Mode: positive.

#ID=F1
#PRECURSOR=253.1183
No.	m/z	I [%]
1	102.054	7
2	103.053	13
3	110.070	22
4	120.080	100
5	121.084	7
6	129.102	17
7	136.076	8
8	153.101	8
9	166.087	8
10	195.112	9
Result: [M+H]+ of C12H16N2O4; a weak lead is Ser-phe, NC(CO)C(=O)NC(Cc1ccccc1)C(=O)O or something close to it. Likely class: Carboxylic acids and derivatives. This scan alone may not settle the call. Confidence 0.58. RT = 116 s.
Candidates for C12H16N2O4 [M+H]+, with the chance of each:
Ser-phe, NC(CO)C(=O)NC(Cc1ccccc1)C(=O)O, p=0.58
something else, p=0.42

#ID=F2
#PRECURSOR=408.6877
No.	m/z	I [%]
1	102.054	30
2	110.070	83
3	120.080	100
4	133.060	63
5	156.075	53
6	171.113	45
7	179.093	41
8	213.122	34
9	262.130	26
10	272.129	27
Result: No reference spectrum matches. No formula scored well. Low-mass fragments fit 102.054 C4H8NO2+. RT = 122 s

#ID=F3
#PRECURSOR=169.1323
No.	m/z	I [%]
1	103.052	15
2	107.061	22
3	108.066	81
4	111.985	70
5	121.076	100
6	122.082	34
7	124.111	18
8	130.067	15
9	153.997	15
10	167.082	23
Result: Likely formula C9H16N2O ([M+H]+, ion C9H17N2O+). Confidence 0.73. RT = 147 s

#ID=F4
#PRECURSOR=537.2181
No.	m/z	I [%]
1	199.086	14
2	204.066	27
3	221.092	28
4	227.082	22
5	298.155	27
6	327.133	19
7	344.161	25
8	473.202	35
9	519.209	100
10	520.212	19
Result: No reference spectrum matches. Formula candidates: C29H33N2O8+ (97% of fragment height); C25H39NaO9P+ (100% of fragment height). Mass differences fit H2O to 519.209, CH2O2 + H2O to 473.202. RT = 168 s

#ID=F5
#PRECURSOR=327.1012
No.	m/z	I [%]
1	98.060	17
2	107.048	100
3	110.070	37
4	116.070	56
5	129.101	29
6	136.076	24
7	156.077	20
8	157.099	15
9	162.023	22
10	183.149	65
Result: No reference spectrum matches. No formula scored well. Low-mass fragments fit 116.070 C5H10NO2+. RT = 220 s

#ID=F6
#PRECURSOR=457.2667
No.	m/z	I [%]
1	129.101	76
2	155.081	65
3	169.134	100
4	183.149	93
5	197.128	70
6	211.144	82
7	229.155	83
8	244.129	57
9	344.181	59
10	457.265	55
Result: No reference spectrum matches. Formula candidates: C26H37N2O5+ (95% of fragment height). RT = 221 s

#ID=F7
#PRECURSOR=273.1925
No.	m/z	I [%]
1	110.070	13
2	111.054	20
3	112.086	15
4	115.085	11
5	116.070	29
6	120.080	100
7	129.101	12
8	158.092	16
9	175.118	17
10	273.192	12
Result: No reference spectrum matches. Formula candidates: C12H25N4O3+ (97% of fragment height); C17H25N2O+ (61% of fragment height). The first would be C12H24N4O3 as [M+H]+. Low-mass fragments fit 116.070 C5H10NO2+, 115.085 C5H11N2O+. RT = 222 s

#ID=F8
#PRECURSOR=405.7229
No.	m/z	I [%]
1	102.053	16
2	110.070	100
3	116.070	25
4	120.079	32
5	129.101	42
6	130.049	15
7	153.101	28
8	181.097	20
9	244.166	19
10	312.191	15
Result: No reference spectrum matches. No formula scored well. Low-mass fragments fit 116.070 C5H10NO2+, 102.053 C4H8NO2+. RT = 224 s

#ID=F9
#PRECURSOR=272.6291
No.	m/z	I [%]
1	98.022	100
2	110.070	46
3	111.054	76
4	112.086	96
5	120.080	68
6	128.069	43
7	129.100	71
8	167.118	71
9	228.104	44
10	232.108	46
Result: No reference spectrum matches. No formula scored well. RT = 229 s

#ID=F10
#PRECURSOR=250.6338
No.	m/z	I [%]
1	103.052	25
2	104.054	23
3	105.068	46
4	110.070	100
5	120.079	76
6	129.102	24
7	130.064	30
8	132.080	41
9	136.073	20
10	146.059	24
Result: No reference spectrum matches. No formula scored well. RT = 233 s

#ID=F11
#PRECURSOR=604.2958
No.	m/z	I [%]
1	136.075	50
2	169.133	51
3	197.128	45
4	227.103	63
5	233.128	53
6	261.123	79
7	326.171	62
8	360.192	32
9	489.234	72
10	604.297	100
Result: Likely beta-casochemotide-1, CC(C)C(NC(=O)C1CCCN1C(=O)C(N)Cc1ccc(O)cc1)C(=O)NC(CCC(=O)O)C(=O)N1CCCC1C(=O)O or a close isomer (C29H41N5O9, [M+H]+). Likely class: Polypeptides. Confidence 0.74. RT = 253 s.
Candidates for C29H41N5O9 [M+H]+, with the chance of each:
beta-casochemotide-1, CC(C)C(NC(=O)C1CCCN1C(=O)C(N)Cc1ccc(O)cc1)C(=O)NC(CCC(=O)O)C(=O)N1CCCC1C(=O)O, p=0.74
something else, p=0.26

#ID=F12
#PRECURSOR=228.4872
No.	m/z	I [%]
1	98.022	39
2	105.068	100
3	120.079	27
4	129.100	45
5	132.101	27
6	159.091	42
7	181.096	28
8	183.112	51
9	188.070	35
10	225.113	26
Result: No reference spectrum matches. No formula scored well. RT = 253 s

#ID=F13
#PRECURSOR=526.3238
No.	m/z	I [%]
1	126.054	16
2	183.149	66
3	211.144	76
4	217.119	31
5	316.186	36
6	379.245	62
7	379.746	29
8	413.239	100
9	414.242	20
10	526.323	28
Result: Likely formula C25H43N5O7 ([M+H]+, ion C25H44N5O7+). Confidence 0.89. RT = 274 s

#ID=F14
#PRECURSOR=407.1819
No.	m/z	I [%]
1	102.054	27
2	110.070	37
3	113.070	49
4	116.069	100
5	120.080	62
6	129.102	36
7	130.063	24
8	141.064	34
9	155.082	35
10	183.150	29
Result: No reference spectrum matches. No formula scored well. Low-mass fragments fit 116.069 C5H10NO2+, 102.054 C4H8NO2+. RT = 316 s

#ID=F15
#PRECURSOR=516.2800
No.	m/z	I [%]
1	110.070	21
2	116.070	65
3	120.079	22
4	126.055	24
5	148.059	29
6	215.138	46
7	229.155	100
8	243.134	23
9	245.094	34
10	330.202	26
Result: Ion formula probably C26H38N5O6+. Confidence 0.51. RT = 318 s

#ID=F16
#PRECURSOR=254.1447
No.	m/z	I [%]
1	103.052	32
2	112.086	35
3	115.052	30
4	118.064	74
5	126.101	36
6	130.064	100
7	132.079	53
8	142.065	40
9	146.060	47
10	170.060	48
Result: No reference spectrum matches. No formula scored well. RT = 323 s

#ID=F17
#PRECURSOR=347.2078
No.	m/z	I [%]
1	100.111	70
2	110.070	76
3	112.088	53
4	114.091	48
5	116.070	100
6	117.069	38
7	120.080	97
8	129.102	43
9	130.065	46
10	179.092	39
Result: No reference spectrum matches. No formula scored well. Low-mass fragments fit 116.070 C5H10NO2+, 100.111 C6H14N+. RT = 324 s

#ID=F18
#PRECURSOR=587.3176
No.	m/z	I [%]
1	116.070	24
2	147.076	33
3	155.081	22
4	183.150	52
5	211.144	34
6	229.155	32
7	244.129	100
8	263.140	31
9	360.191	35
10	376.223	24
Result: Likely formula C29H42N6O7 ([M+H]+, ion C29H43N6O7+). Likely class: Polypeptides. This scan alone may not settle the call. Confidence 0.85. RT = 328 s

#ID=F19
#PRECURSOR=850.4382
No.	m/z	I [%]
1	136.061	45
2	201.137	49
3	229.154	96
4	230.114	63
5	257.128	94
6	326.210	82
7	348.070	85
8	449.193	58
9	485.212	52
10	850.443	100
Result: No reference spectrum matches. No formula scored well. RT = 328 s

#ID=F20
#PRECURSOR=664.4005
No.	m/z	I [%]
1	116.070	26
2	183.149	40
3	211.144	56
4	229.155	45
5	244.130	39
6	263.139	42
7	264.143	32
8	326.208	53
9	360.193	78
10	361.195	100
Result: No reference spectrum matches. No formula scored well. Low-mass fragments fit 116.070 C5H10NO2+. RT = 329 s

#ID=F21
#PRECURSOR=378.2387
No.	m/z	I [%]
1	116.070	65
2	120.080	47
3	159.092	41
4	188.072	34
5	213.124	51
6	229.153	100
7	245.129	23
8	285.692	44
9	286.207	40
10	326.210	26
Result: Likely formula C20H31N3O4 ([M+H]+, ion C20H32N3O4+). This scan alone may not settle the call. Confidence 0.75. RT = 333 s.
Candidates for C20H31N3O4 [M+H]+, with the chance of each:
CCCCC(=O)NC(Cc1ccccc1)C(=O)NC(CCCCN)C(=O)O (in silico), p=0.06
CC(C)CC(=O)NC(Cc1ccccc1)C(=O)NC(CCCCN)C(=O)O (in silico), p=0.05
something else, p=0.89

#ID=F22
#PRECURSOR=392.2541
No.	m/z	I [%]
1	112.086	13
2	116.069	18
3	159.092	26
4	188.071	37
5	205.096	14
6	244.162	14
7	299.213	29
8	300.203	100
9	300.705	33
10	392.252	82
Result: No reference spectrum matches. No formula scored well. Low-mass fragments fit 116.069 C5H10NO2+. RT = 334 s

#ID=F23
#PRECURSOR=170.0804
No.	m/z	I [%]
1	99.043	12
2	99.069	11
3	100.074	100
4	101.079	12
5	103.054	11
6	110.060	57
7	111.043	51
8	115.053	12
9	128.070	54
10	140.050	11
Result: Likely formula C8H11NO3 ([M+H]+, ion C8H12NO3+). Confidence 0.85. RT = 342 s

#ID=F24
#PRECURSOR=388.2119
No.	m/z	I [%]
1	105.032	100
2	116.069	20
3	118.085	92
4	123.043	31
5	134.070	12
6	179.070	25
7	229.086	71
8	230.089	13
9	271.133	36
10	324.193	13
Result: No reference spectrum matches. Formula candidates: C22H30NO5+ (86% of fragment height); C19H34NO5S+ (89% of fragment height). Low-mass fragments fit 118.085 C5H12NO2+, 116.069 C5H10NO2+. RT = 350 s

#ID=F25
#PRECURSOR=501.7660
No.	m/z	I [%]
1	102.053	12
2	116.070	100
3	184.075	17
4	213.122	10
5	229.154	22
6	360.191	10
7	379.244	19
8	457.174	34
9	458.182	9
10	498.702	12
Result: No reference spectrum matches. No formula scored well. Low-mass fragments fit 116.070 C5H10NO2+, 102.053 C4H8NO2+. RT = 361 s

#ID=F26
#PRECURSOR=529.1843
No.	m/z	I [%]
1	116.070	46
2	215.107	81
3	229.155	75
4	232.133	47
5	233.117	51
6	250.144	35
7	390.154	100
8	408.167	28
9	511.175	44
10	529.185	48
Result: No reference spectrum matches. Formula candidates: C19H33N2O15+ (100% of fragment height). Mass differences fit H2O to 511.175. Low-mass fragments fit 116.070 C5H10NO2+. RT = 369 s

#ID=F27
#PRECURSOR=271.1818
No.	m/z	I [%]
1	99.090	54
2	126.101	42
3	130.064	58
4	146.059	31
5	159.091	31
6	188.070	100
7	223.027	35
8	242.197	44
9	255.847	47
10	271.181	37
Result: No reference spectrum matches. No formula scored well. Low-mass fragments fit 99.090 C5H11N2+. RT = 375 s

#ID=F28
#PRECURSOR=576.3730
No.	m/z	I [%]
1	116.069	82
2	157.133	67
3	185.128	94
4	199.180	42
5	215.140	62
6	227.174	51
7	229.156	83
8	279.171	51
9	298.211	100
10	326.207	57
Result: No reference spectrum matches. No formula scored well. Low-mass fragments fit 116.069 C5H10NO2+. RT = 383 s

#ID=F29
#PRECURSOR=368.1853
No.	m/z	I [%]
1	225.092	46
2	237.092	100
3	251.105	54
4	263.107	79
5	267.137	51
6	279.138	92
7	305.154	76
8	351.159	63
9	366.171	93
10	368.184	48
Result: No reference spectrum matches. Formula candidates: C22H26NO4+ (91% of fragment height). Mass differences fit NH3 to 351.159. RT = 406 s

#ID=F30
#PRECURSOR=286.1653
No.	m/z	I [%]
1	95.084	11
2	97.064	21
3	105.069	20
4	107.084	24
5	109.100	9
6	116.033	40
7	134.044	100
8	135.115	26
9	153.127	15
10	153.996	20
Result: Likely formula C14H23NO5 ([M+H]+, ion C14H24NO5+). Likely class: Carboxylic acids and derivatives. Confidence 0.83. RT = 409 s

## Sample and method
Organism: Photorhabdus or Xenorhabdus
Instrument: impact
Preparation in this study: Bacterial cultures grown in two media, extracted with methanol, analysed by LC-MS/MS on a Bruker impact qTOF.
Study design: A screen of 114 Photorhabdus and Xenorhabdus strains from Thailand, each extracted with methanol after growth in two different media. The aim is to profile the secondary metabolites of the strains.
Material: bacterial culture extract
Method: Bruker impact qTOF LC-MS/MS
Extract: methanol
Project: PhotoXeno Thai screen
Keywords: Thailand, Bacteria, Xenorhabdus, Photorhabdus
